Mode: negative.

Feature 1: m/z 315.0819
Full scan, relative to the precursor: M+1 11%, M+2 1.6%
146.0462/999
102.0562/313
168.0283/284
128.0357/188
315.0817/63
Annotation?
Formula candidates: C12H15N2O8- (96% of fragment height). Retention time: 1015 s. CE 37.

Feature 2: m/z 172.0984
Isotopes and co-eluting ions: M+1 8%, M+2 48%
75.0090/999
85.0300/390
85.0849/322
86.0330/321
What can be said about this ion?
Ion C8H14NO3-, likely [M-H]- of C8H15NO3; structure open. Confidence 0.84. Retention time: 681 s. CE 37.
Fragment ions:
- 85.0300: C4H5O2- loss of C4H9NO
- 75.0090: C2H3O3- loss of C6H11N

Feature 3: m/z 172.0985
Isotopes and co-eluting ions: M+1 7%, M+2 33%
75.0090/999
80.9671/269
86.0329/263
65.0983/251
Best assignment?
Ion C8H14NO3-, likely [M-H]- of C8H15NO3; structure open. Confidence 0.84. Retention time: 656 s. CE 37.
Fragment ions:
- 75.0090: C2H3O3- loss of C6H11N

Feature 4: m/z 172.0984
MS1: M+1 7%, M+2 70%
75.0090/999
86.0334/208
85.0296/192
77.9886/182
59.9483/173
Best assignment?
Ion C8H14NO3-, likely [M-H]- of C8H15NO3; structure open. Confidence 0.88. Retention time: 707 s. CE 37.
Fragment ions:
- 85.0296: C4H5O2- loss of C4H9NO
- 75.0090: C2H3O3- loss of C6H11N

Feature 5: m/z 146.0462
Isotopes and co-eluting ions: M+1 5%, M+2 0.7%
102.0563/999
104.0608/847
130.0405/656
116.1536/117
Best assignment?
[M-H]- of C5H9NO4, probably glutamic acid, NC(CCC(=O)O)C(=O)O. Much of the strong signal is not assigned to this ion. Retention time: 1018 s. CE 37.

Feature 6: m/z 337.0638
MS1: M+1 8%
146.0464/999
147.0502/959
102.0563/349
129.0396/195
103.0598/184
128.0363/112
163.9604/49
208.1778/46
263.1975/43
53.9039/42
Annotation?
Not annotated. Retention time: 1027 s. CE 37.

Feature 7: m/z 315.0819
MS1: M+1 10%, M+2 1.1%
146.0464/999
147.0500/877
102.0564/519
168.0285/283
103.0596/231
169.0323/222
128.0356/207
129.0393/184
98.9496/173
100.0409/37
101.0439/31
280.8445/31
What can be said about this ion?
Unknown. Retention time: 1021 s. CE 37.

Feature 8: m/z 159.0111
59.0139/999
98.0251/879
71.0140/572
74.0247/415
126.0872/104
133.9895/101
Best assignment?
Unknown. Retention time: 1030 s. CE 37.

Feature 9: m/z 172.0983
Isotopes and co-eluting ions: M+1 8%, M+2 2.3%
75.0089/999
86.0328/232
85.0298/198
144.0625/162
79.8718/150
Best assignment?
Ion C8H14NO3-, likely [M-H]- of C8H15NO3; structure open. Confidence 0.84. Retention time: 785 s. CE 37.
Fragment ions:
- 85.0298: C4H5O2- loss of C4H9NO
- 75.0089: C2H3O3- loss of C6H11N

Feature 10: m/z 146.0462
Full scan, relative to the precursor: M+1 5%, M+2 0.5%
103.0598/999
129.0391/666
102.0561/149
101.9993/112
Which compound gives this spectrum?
The ion is C5H8NO4-. A better scan would help confirm this. Much of the strong signal is not assigned to this ion. Retention time: 1014 s. CE 37.

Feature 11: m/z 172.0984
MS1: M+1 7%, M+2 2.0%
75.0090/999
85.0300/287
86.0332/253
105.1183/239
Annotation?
Ion C8H14NO3-, likely [M-H]- of C8H15NO3; structure open. Confidence 0.85. Retention time: 810 s. CE 37.
Fragment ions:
- 85.0300: C4H5O2- loss of C4H9NO
- 75.0090: C2H3O3- loss of C6H11N

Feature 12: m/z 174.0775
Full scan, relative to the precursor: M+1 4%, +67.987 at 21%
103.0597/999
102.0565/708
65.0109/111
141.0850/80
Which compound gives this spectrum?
Ion C7H12NO4-, likely [M-H]- of C7H13NO4; structure open. Much of the strong signal is not assigned to this ion. Retention time: 1001 s. CE 37.

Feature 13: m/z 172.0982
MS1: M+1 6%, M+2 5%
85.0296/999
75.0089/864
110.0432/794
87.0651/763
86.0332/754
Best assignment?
The ion is C8H14NO3-. Much of the strong signal is not assigned to this ion. Retention time: 604 s. CE 37.

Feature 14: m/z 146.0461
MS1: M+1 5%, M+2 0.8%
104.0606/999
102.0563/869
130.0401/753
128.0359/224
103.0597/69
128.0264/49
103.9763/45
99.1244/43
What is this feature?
The ion is C5H8NO4-. Much of the strong signal is not assigned to this ion. Retention time: 1031 s. CE 37.

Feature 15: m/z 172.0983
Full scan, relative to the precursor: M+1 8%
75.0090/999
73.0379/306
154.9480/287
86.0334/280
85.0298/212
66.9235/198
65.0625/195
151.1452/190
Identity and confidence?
Ion C8H14NO3-, likely [M-H]- of C8H15NO3; structure open. Much of the strong signal is not assigned to this ion. Retention time: 836 s. CE 37.

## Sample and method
Sample origin: Mus musculus
Mass spectrometer: Thermo Q Exactive Plus Orbitrap
Preparation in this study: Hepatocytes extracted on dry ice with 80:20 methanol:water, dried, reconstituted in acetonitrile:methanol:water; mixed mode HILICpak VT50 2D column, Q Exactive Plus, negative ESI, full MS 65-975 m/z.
Sample metadata: material: primary hepatocytes; genotype: wild type; time: 60 min after glutamine; treatment: 5 mM glutamine resupply after glutamine-free medium; chromatography: Other; HILICpak VT50 2D column (150 mm x 2.0 mm, 5 µm particle size, Shodex, Japan)
Study: GLS2KO vs WT mouse hepatocytes
